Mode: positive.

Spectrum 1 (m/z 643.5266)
{603.535, 100}
{638.571, 61}
{339.290, 41} C21H39O3+
{341.306, 13} C21H41O3+
{365.306, 12} C23H41O3+
{337.275, 11} C21H37O3+
{313.274, 9} C19H37O3+
{621.551, 9}
{621.315, 3}
{641.529, 2}
ID: C39H72NaO5+; most likely C39H72O5 as [M+Na]+. No structure assigned. Class: Glycerolipids. Elutes at 8.0 min.

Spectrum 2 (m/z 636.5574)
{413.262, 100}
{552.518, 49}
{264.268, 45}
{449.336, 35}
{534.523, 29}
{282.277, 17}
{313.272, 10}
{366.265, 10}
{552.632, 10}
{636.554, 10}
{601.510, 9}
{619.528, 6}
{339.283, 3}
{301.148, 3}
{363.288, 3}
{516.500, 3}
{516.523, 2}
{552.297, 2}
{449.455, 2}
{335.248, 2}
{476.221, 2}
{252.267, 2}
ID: Best ion formula, uncertain: C39H74NO5+. Elutes at 7.8 min.

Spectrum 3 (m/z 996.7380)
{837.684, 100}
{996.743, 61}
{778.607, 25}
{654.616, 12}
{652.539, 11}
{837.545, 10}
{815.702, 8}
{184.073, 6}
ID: Best ion formula, uncertain: C60H103NO8P+. This scan alone may not settle the call. Elutes at 8.2 min.

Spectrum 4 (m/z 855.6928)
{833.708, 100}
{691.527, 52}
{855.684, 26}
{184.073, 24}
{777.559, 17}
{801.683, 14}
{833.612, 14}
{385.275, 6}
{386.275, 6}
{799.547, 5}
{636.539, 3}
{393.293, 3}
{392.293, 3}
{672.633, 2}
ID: Best ion formula, uncertain: C47H97N2NaO7P+. Another ion of the same compound would help confirm this. Some main peaks are unassigned, so the spectrum may be mixed. Elutes at 7.9 min.

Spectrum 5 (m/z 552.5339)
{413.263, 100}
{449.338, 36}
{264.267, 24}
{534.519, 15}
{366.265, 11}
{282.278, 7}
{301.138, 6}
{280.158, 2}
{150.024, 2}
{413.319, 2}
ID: Ion formula C35H70NO3+; adduct and structure open. This scan alone may not settle the call. Some main peaks are unassigned, so the spectrum may be mixed. Elutes at 7.8 min.

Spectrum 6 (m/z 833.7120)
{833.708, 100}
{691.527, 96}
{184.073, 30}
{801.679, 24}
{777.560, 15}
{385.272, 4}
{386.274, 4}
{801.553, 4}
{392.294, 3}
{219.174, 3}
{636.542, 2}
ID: Best ion formula, uncertain: C47H98N2O7P+. Elutes at 7.9 min.

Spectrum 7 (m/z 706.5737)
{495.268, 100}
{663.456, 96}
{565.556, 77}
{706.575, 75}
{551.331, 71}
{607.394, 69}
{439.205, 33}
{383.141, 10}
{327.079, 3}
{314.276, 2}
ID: Best ion formula, uncertain: C39H81NO7P+. This scan alone may not settle the call. Some main peaks are unassigned, so the spectrum may be mixed. Elutes at 7.6 min.

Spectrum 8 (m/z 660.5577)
{413.266, 100}
{552.513, 65} C38H66NO+
{534.521, 42} C35H68NO2+
{449.336, 42}
{264.268, 38} C18H34N+
{636.557, 29}
{601.516, 29} C39H69O4+ (loss of C2H5NO)
{313.276, 20} C22H35N+•
{282.279, 14} C18H36NO+
{341.303, 12} C21H41O3+
{366.270, 11}
{636.639, 11}
{636.663, 7}
{636.448, 7}
{535.539, 7}
{363.283, 7}
{619.517, 6}
{366.253, 6}
{619.538, 6}
{289.251, 6} C20H33O+
{552.628, 5}
{310.315, 5}
ID: Best ion formula, uncertain: C41H74NO5+. Elutes at 7.8 min.

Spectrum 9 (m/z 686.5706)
{391.280, 100}
{589.516, 64} C38H69O4+ (loss of C5H7NO)
{149.023, 49} C8H5O3+
{686.572, 42} C43H76NO5+ (precursor)
{279.159, 32} C16H23O4+
{638.618, 28}
{638.569, 27}
{313.273, 21} C19H37O3+
{603.531, 17} C39H71O4+ (loss of C4H5NO)
{621.308, 14}
{167.033, 12} C8H7O4+
{621.540, 12}
{669.544, 9} C43H73O5+ (loss of NH3)
{205.088, 8}
{314.271, 8}
{413.302, 7} C27H41O3+
{364.294, 7}
{365.299, 4}
{339.267, 4} C24H35O+
{509.186, 4}
{464.363, 4}
{113.133, 4}
ID: Best ion formula, uncertain: C43H76NO5+. Elutes at 7.7 min.

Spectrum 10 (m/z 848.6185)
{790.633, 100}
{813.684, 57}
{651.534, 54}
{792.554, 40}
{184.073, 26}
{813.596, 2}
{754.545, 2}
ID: Best ion formula, uncertain: C49H87NO8P+. Elutes at 7.6 min.

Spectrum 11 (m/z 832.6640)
{832.658, 100} C48H91NNaO8+ (precursor)
{766.655, 95}
{784.659, 70}
{604.600, 42}
{784.571, 27}
{264.268, 22} C18H34N+
{586.588, 13}
{647.499, 7}
{643.594, 6}
{309.278, 6} C20H37O2+
{622.607, 6}
{725.506, 5}
{385.274, 4} C25H37O3+
{184.072, 4}
{601.517, 4}
{607.473, 4}
{579.528, 3}
{282.276, 2}
{642.534, 2}
ID: C48H91NNaO8+; most likely C48H91NO8 as [M+Na]+. No structure assigned. This scan alone may not settle the call. Elutes at 7.9 min.

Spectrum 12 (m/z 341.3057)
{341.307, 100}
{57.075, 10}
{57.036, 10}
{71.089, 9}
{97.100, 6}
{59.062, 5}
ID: Ion formula C21H41O3+; adduct and structure open. Elutes at 7.9 min.

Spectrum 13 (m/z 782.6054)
{750.557, 100} C44H79O7P+•
{579.532, 87} C37H71O4+
{667.525, 77}
{668.529, 26}
{694.541, 23} C45H75O3P+•
{664.458, 7}
{641.577, 4}
{391.321, 4}
{694.650, 3}
{184.071, 3}
{665.438, 3}
{552.330, 2}
{678.472, 2}
{681.502, 2}
ID: Best ion formula, uncertain: C45H85NO7P+. Elutes at 8.0 min.

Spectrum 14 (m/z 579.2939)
{301.141, 100}
{577.519, 45}
{478.388, 13}
{579.292, 12} C32H44NaO8+ (precursor)
{391.285, 11} C24H39O4+
{149.023, 7} C8H5O3+
{265.271, 3}
ID: Ion formula C32H44NaO8+; adduct and structure open. This scan alone may not settle the call. Elutes at 8.0 min.

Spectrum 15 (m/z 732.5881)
{732.588, 100} C41H83NO7P+ (precursor)
{591.571, 81} C39H75O3+
{623.619, 11}
{562.554, 5} C37H72NO2+
{184.073, 4} C5H15NO4P+
{623.499, 4} C34H72O7P+
{340.291, 3}
{580.550, 3}
{339.291, 2}
{341.295, 2}
ID: Best ion formula, uncertain: C41H83NO7P+. Class: Glycerophospholipids. This scan alone may not settle the call. Elutes at 7.7 min.

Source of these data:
Sample origin: Mus musculus
Material: retinal tissue
Time: 1 year old
Genotype: Abca1/Abcg1 double knockout, rod specific
Study: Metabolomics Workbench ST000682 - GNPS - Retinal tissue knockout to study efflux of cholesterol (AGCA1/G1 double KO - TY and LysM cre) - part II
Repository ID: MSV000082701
